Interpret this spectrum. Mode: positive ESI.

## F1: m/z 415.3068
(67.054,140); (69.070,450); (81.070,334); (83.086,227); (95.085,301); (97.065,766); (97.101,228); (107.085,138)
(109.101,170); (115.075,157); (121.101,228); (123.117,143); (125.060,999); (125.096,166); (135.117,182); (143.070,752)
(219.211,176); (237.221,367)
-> Tentative composition C23H43O6+. Another ion of the same compound would help confirm this. Estimated probability 0.63. RT = 310 s

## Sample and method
Source: Homo sapiens
Mass spectrometer: Q Exactive
Preparation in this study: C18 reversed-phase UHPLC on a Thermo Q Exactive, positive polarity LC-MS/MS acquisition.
Method: C18 RP-UHPLC, positive mode, Q Exactive
Material: feces
Project: ONR HumanStudy
